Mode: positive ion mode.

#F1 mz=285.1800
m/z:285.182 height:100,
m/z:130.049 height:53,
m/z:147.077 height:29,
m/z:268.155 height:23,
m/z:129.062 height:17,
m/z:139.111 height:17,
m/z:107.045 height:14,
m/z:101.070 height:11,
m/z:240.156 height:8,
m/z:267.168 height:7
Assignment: Precursor loses NH3 to 268.155, H2O to 267.168. Fragments: 268.155 C14H22NO4+, 147.077 C5H11N2O3+, 130.049 C5H8NO3+. Tentatively the lipid FA 9:1 amide of glutamine (C14H24N2O4, [M+H]+). (p = 0.55). Retention time: 216 s.

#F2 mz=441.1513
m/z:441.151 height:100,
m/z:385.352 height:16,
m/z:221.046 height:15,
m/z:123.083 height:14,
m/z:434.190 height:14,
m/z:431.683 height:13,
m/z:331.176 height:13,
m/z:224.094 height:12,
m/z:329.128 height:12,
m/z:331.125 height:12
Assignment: Best ion formula, uncertain: C22H26NaO8+. This ion alone may not settle the call. Retention time: 218 s.

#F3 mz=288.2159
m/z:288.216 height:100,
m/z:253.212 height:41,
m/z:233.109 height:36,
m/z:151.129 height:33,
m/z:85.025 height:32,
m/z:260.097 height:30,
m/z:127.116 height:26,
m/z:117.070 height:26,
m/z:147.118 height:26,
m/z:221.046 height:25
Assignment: The ion is C15H30NO4+. A better scan would help confirm this. Much of the strong signal is not assigned to this ion. Retention time: 221 s.

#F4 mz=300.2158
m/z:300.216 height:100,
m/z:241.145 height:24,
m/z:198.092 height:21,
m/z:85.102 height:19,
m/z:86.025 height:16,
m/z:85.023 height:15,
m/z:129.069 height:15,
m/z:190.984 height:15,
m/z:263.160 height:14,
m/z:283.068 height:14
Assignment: Precursor loses C3H9N to 241.145. The ion is C16H30NO4+. A better scan would help confirm this. Retention time: 222 s.

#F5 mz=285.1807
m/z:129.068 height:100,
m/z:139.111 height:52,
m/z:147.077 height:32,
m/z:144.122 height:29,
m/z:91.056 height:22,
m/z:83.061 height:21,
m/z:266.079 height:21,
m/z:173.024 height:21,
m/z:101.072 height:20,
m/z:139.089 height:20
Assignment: Assigned ions: 139.111 C9H15O+, 129.068 C5H9N2O2+. Best ion formula, uncertain: C14H25N2O4+. (p = 0.58). Retention time: 223 s.
Candidates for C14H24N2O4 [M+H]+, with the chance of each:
5-amino-2-(3-cyclohexylpropanoylamino)-5-oxopentanoic acid, NC(=O)CCC(NC(=O)CCC1CCCCC1)C(=O)O 0.09
not listed 0.91

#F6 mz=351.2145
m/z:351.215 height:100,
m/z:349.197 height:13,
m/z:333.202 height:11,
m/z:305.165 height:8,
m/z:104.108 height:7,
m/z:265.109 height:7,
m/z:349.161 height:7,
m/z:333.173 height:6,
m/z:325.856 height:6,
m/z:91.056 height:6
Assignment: Precursor loses H2O to 333.202. Best ion formula, uncertain: C20H31O5+. A better scan would help confirm this. Retention time: 225 s.

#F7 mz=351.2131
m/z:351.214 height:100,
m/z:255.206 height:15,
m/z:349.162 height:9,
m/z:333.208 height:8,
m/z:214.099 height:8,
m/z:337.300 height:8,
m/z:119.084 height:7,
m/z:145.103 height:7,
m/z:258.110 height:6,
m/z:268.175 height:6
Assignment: Best ion formula, uncertain: C20H31O5+. A better scan would help confirm this. Retention time: 227 s.

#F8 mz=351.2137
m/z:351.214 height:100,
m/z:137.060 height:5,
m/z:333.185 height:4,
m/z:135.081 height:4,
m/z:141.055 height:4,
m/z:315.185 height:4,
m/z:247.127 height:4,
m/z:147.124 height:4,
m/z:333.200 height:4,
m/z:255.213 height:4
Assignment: Best ion formula, uncertain: C20H31O5+. A better scan would help confirm this. Retention time: 229 s.

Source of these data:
Species: Homo sapiens
Instrument: maXis
Sample metadata: method: reverse phase C18, positive ESI, Maxis Impact II; clinical group: healthy; material: skin swab, armpit; time: Week 5
Dataset: Lululemon clothes study
Tags: clothes, beauty
